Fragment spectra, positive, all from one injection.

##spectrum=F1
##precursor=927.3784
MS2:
'288.1599' '371' "C17H22NO3+"
'387.1689' '52'
'464.1920' '999' "C23H30NO9+"
ID: Best ion formula, uncertain: C46H59N2O18+. Another ion of the same compound would help confirm this. Energy setting: 20.

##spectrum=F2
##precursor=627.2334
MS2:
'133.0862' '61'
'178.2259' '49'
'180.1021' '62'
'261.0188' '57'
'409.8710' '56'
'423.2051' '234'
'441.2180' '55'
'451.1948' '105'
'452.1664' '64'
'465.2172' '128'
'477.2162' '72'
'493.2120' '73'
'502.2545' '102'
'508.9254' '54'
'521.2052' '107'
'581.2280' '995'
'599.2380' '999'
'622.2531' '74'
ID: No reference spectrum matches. Tentative formulas, best first: C35H35N2O9+ 0.32. Losses from the precursor: CO to 599.2380, CH2O2 to 581.2280. By mass alone: 133.0862 C6H13O3+. Energy setting: 20.

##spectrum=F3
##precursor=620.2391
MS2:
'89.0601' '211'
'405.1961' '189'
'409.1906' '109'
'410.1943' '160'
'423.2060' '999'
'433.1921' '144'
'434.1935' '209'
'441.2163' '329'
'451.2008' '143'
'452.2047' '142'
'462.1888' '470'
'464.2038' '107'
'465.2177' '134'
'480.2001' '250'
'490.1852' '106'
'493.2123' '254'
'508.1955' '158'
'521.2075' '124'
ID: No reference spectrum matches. Tentative formulas, best first: C27H44NO11P2+ 0.21. By mass alone: 89.0601 C4H9O2+. Commonly read as 89.0601 (polyethylene glycol unit), though other structures fit. Energy setting: 40.

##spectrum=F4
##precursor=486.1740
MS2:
'148.0041' '85'
'310.1413' '999' "C17H21NNaO3+"
ID: Best ion formula, uncertain: C23H29NNaO9+. Another ion of the same compound would help confirm this. Energy setting: 40.

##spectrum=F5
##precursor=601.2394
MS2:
'351.1707' '101' "C21H23N2O3+"
'425.2075' '999' "C24H29N2O5+"
'601.2398' '95' "C30H37N2O11+ (precursor)"
ID: [M+H]+ of C30H36N2O11; a weak lead is CCOC(=O)C(CCc1ccccc1)NC1CCc2ccccc2N(CC(=O)OC2OC(C(=O)O)C(O)C(O)C2O)C1=O or something close to it. This scan alone may not settle the call. Energy setting: 20.
Possible structures for C30H36N2O11 [M+H]+ (probability): CCOC(=O)C(CCc1ccccc1)NC1CCc2ccccc2N(CC(=O)OC2OC(C(=O)O)C(O)C(O)C2O)C1=O 50%; CCOC(=O)C(CCc1ccccc1)NC1CCc2ccccc2N(CC(=O)OC2OC(O)C(O)C(O)C2C(=O)O)C1=O 4%; none of these 46%

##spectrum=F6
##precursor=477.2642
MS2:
'85.0287' '53' "C4H5O2+"
'130.0502' '117' "C5H8NO3+"
'130.0865' '52' "C6H12NO2+"
'164.0379' '73' "C5H10NO3S+"
'201.0553' '86' "C12H9O3+"
'255.1601' '110' "C14H23O4+"
'301.1412' '47'
'301.1573' '94'
'302.1392' '72'
'329.2113' '38' "C21H29O3+"
'330.1748' '70' "C16H28NO4S+"
'372.1850' '136' "C18H30NO5S+"
'376.1802' '65' "C17H30NO6S+"
'409.1914' '85' "C21H31NO5S+•"
'421.1531' '88'
'447.1536' '50'
'459.1480' '38'
'477.2638' '999' "C22H41N2O7S+ (precursor)"
ID: C22H41N2O7S+; most likely C22H40N2O7S as [M+H]+. No structure assigned. Energy setting: 25.

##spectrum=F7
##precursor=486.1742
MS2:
'148.0042' '89'
'231.0165' '97'
'310.1414' '999' "C17H21NNaO3+"
ID: Best ion formula, uncertain: C23H29NNaO9+. Another ion of the same compound would help confirm this. Energy setting: 40.

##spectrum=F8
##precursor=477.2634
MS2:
'85.0287' '180' "C4H5O2+"
'122.0273' '114' "C3H8NO2S+"
'130.0501' '108' "C5H8NO3+"
'130.0866' '78' "C6H12NO2+"
'164.0378' '85' "C5H10NO3S+"
'201.0551' '527'
'216.0746' '64' "C8H12N2O5+•"
'255.1594' '148' "C14H23O4+"
'301.1080' '65'
'301.1413' '120'
'301.1574' '175'
'302.1390' '317'
'330.1747' '82' "C16H28NO4S+"
'372.1855' '70' "C18H30NO5S+"
'409.1917' '118' "C21H31NO5S+•"
'421.1537' '118'
'447.1544' '65'
'477.2642' '999' "C22H41N2O7S+ (precursor)"
ID: Best ion formula, uncertain: C22H41N2O7S+. This scan alone may not settle the call. Energy setting: 25.

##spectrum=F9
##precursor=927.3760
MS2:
'288.1600' '320' "C17H22NO3+"
'464.1924' '999' "C23H30NO9+"
ID: C46H59N2O18+; most likely C23H29NO9 as [2M+H]+. No structure assigned. Class: Organooxygen compounds. Another ion of the same compound would help confirm this. Energy setting: 20.

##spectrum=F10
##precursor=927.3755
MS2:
'112.0757' '55' "C6H10NO+"
'115.0543' '109' "C9H7+"
'137.0598' '390' "C8H9O2+"
'143.0496' '92' "C10H7O+"
'147.0802' '41' "C10H11O+"
'160.0522' '96'
'161.0594' '53' "C10H9O2+"
'171.0440' '84' "C11H7O2+"
'175.0753' '105' "C11H11O2+"
'188.0467' '59'
'203.0704' '999' "C12H11O3+"
'288.1602' '85' "C17H22NO3+"
ID: C46H59N2O18+; most likely C23H29NO9 as [2M+H]+. No structure assigned. Class: Organooxygen compounds. Another ion of the same compound would help confirm this. Energy setting: 60.

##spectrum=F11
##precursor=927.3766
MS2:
'288.1597' '321' "C17H22NO3+"
'464.1919' '999' "C23H30NO9+"
ID: C46H59N2O18+; most likely C23H29NO9 as [2M+H]+. No structure assigned. Another ion of the same compound would help confirm this. Energy setting: 20.

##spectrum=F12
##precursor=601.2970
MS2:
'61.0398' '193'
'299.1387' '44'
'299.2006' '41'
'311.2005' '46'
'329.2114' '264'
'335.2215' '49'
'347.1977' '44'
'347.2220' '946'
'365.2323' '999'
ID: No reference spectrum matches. Tentative formulas, best first: C28H45N2O12+ 0.45. Energy setting: 20.

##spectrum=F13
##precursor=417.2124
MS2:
'71.0855' '137' "C5H11+"
'85.1014' '218' "C6H13+"
'95.0855' '147' "C7H11+"
'99.0805' '161' "C6H11O+"
'113.0963' '331' "C7H13O+"
'121.1011' '103' "C9H13+"
'139.1117' '257' "C9H15O+"
'149.0231' '149' "C8H5O3+"
'163.1480' '116' "C12H19+"
'177.1636' '109' "C13H21+"
'185.1648' '150'
'187.1480' '166' "C14H19+"
'205.1586' '478' "C14H21O+"
'223.1693' '999' "C14H23O2+"
'241.1414' '634'
'289.1803' '108' "C18H25O3+"
'292.1181' '364'
'412.2081' '153'
ID: Best ion formula, uncertain: C20H33O9+. Energy setting: 25.

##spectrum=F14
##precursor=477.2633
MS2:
'60.0809' '46' "C3H10N+"
'85.0285' '69' "C4H5O2+"
'122.0272' '73' "C3H8NO2S+"
'130.0500' '161' "C5H8NO3+"
'130.0864' '51' "C6H12NO2+"
'144.1020' '32' "C7H14NO2+"
'146.0272' '23' "C5H8NO2S+"
'164.0378' '111' "C5H10NO3S+"
'255.1594' '132' "C14H23O4+"
'270.1524' '28' "C14H24NO2S+"
'288.1630' '29' "C14H26NO3S+"
'300.2175' '21' "C16H30NO4+"
'330.1736' '92' "C16H28NO4S+"
'348.2205' '26' "C17H34NO4S+"
'372.1843' '124' "C18H30NO5S+"
'376.1793' '74' "C17H30NO6S+"
'418.1895' '22' "C19H32NO7S+"
'477.2634' '999' "C22H41N2O7S+ (precursor)"
ID: C22H41N2O7S+; most likely C22H40N2O7S as [M+H]+. No structure assigned. Class: Carboxylic acids and derivatives. Energy setting: 25.

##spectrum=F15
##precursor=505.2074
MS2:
'114.0664' '67'
'141.0184' '124' "C6H5O4+"
'147.0442' '64' "C9H7O2+"
'175.1233' '79'
'178.2268' '122'
'237.1247' '47'
'253.1947' '82' "C19H25+"
'269.1902' '51' "C19H25O+"
'293.1538' '152' "C20H21O2+"
'293.1906' '59' "C21H25O+"
'297.0650' '47'
'311.1649' '130' "C20H23O3+"
'311.2012' '387' "C21H27O2+"
'329.0907' '48'
'329.1378' '76'
'329.1755' '999' "C20H25O4+"
'329.2097' '328'
'441.1261' '55'
ID: C26H33O10+; most likely C26H32O10 as [M+H]+. No structure assigned. Energy setting: 25.

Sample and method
Species named by the depositors: Homo sapiens
Study: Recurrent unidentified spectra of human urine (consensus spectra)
